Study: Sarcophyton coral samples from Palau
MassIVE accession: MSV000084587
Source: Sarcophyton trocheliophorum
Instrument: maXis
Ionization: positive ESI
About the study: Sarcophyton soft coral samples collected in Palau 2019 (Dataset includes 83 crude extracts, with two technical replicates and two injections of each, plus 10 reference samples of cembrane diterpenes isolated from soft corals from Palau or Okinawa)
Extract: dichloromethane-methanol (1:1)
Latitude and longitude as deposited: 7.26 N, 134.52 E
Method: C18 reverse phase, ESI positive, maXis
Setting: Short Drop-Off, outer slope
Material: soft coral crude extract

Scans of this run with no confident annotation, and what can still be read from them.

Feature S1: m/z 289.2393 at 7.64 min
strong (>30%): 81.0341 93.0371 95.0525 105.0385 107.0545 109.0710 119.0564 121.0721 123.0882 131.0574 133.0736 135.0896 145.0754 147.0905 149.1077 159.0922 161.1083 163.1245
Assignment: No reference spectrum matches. No confident formula. Low-mass fragments fit 159.0922 C10H11N2+, 149.1077 C9H13N2+. Possible markers: 159.0922 (tryptophan immonium).

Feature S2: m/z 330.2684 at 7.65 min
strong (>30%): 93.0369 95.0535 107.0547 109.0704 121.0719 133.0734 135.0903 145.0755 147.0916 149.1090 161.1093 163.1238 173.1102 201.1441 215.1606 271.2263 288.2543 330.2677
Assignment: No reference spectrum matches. No confident formula.

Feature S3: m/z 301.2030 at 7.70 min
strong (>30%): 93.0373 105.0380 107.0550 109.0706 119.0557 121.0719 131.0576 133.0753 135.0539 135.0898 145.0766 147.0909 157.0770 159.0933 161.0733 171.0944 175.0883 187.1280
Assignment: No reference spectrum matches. No confident formula. Low-mass fragments fit 145.0766 C9H9N2+.

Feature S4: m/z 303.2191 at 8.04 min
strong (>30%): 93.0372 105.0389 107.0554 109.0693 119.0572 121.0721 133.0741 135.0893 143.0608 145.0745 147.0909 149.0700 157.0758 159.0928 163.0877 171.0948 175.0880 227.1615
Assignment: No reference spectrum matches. No confident formula. Low-mass fragments fit 157.0758 C10H9N2+, 143.0608 C9H7N2+.

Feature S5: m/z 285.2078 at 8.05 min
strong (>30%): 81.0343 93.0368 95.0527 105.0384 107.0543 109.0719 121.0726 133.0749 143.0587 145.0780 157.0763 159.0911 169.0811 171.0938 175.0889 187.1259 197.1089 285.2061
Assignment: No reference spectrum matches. No confident formula. Low-mass fragments fit 159.0911 C10H11N2+, 157.0763 C10H9N2+. Possible markers: 159.0911 (tryptophan immonium).

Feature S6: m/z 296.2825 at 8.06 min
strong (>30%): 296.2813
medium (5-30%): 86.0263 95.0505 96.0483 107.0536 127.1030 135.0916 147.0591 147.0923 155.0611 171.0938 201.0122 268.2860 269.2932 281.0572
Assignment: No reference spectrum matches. No confident formula. Precursor loses CO to 268.2860.

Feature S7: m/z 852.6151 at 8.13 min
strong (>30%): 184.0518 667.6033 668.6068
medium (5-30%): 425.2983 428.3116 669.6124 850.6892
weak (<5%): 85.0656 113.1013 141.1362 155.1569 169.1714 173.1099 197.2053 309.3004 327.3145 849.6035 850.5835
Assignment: Tentative composition C48H87NO9P+.
Peak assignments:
- 85.0656 C5H9O+
- 667.6033 C45H79O3+

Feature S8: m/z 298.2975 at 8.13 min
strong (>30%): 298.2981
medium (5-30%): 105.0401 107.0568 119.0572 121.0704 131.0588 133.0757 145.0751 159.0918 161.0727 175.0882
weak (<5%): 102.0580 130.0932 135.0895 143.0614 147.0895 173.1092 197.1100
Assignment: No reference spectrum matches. No confident formula.

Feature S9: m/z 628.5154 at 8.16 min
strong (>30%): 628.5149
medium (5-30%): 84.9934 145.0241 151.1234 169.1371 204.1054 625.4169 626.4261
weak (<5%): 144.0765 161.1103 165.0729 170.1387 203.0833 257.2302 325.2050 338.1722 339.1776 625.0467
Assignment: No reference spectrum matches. No confident formula. Low-mass fragments fit 151.1234 C9H15N2+, 144.0765 C5H10N3O2+.

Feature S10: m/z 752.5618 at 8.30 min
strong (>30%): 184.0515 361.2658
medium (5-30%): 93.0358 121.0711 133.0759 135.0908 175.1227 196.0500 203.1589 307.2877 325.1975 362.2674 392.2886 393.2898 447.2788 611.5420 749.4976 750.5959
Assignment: Tentative composition C43H79NO7P+. A better scan would help confirm this.
Peak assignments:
- 611.5420 C41H71O3+

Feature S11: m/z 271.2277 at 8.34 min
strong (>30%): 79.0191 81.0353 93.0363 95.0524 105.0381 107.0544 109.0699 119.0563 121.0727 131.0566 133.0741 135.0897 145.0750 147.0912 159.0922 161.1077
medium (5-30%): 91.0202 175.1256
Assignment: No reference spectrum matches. No confident formula.

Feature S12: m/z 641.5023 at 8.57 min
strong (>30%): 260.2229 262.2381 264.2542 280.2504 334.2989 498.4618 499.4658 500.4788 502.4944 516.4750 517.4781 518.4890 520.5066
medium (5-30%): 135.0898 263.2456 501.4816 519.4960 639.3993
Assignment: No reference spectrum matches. No confident formula.

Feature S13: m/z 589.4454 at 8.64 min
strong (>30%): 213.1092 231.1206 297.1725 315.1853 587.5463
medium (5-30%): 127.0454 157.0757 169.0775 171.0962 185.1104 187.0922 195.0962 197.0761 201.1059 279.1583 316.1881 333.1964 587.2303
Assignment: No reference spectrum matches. No confident formula. Low-mass fragments fit 157.0757 C10H9N2+.

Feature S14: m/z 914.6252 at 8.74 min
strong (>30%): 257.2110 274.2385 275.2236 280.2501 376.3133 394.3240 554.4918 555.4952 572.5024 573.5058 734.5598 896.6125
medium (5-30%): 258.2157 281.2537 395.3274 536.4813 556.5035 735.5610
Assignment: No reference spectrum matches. No confident formula. Precursor loses H2O to 896.6125, C6H12O6 to 734.5598.

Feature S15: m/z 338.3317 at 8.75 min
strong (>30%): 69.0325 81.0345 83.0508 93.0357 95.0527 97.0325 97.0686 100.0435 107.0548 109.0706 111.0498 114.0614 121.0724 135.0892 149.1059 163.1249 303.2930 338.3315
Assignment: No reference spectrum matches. No confident formula. Precursor loses H2O + NH3 to 303.2930.

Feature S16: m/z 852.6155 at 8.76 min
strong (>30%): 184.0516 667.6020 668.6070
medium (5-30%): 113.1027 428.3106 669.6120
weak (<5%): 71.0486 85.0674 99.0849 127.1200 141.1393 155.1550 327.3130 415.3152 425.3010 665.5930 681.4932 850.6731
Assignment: Tentative composition C48H87NO9P+.
Peak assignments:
- 667.6020 C45H79O3+

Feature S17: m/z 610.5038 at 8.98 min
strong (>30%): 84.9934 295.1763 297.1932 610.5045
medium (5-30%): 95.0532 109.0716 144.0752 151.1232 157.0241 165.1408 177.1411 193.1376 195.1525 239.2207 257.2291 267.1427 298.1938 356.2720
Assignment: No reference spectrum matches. No confident formula. Low-mass fragments fit 151.1232 C9H15N2+.

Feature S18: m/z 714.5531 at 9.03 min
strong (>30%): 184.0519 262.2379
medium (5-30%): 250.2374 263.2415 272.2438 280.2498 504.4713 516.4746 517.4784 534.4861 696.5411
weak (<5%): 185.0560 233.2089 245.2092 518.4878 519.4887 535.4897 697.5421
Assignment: Probably HexCer 34:2;O3, C40H75NO9, as [M+H]+.
Peak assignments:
- 184.0519 C12H8O2+•
- 262.2379 C14H32NO3+
- 534.4861 C34H64NO3+
- 696.5411 C40H74NO8+ loss of H2O

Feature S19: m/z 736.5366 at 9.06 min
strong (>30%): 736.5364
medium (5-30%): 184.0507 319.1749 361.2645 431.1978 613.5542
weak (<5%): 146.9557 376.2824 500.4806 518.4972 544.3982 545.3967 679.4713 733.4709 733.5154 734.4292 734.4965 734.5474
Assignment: Tentative composition C40H75NNaO9+. Another ion of the same compound would help confirm this.

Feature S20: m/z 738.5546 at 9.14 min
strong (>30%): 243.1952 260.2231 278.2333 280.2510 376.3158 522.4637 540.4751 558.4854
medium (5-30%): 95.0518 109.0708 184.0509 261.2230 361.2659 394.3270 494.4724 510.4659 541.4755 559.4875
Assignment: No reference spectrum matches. No confident formula.

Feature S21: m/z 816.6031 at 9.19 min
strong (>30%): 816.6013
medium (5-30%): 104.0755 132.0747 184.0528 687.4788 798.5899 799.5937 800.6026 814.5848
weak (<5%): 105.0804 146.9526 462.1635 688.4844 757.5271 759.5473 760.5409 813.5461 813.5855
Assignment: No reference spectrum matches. No confident formula. Precursor loses H2O to 798.5899, C4H8 to 760.5409, C3H9N to 757.5271.

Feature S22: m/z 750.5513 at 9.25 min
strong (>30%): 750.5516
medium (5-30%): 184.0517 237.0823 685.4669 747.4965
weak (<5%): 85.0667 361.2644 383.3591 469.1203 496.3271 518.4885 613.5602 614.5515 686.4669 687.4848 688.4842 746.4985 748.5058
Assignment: Tentative composition C41H77NNaO9+. Another ion of the same compound would help confirm this.

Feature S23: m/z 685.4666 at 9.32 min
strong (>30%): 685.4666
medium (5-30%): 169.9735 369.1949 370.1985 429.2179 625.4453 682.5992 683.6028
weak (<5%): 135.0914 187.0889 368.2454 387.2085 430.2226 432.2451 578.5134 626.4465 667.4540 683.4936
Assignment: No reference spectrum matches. No confident formula. Precursor loses H2O to 667.4540, C2H4O2 to 625.4453. Low-mass fragments fit 135.0914 C8H11N2+.

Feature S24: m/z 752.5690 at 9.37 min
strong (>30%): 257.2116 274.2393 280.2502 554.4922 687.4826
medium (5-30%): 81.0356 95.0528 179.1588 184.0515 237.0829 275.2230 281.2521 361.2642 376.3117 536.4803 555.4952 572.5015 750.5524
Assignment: Tentative composition C43H78NO9+. Another ion of the same compound would help confirm this.

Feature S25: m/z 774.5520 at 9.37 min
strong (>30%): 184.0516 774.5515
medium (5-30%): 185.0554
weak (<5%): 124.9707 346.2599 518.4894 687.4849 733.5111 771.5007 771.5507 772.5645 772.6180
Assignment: Probably HexCer 37:4;O3, C43H77NO9, as [M+Na]+. A better scan would help confirm this.
Peak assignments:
- 184.0516 C12H8O2+•
- 346.2599 C18H36NO5+
- 774.5515 precursor
